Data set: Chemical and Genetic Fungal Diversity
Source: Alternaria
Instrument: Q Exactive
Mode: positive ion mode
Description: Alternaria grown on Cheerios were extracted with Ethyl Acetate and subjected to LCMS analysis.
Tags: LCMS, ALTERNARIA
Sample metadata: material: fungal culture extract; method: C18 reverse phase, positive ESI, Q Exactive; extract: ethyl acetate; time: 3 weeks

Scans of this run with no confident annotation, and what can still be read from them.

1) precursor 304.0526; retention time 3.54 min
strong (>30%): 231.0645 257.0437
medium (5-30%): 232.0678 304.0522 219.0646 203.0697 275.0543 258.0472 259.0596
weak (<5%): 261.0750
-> Tentative composition C15H11O7+. The selected precursor is its M+1 isotope peak. Estimated probability 0.86.

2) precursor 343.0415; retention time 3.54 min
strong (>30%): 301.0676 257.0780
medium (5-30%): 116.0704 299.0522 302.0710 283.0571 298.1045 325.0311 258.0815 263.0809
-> Likely formula C15H12O8 ([M+Na]+, ion C15H12NaO8+). Some main peaks are unassigned, so the spectrum may be mixed.

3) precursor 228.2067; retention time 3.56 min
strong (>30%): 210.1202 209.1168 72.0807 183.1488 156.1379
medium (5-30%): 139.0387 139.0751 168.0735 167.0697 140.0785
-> The ion is C12H26N3O+. This scan alone may not settle the call. Some main peaks are unassigned, so the spectrum may be mixed.

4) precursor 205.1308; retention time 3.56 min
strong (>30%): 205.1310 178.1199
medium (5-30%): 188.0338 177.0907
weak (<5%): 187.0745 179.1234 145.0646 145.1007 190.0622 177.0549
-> Tentative composition C10H18N2NaO+. This scan alone may not settle the call. Estimated probability 0.81.

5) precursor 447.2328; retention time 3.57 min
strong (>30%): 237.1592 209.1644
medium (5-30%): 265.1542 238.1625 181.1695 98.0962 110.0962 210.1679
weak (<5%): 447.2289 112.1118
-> Tentative composition C20H35N2O9+. This ion alone may not settle the call. Estimated probability 0.55.

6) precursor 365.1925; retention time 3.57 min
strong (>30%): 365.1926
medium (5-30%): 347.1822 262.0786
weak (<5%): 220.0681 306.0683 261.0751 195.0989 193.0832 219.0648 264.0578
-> The ion is C18H30NaO6+. This scan alone may not settle the call.

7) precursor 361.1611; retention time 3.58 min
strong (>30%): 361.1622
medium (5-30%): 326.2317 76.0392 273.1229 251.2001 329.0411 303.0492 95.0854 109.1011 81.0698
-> The ion is C18H26NaO6+. This scan alone may not settle the call.

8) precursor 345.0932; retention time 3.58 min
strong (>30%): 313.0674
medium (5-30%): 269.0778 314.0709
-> Likely formula C16H18O7 ([M+Na]+, ion C16H18NaO7+). This scan alone may not settle the call. Estimated probability 0.75.
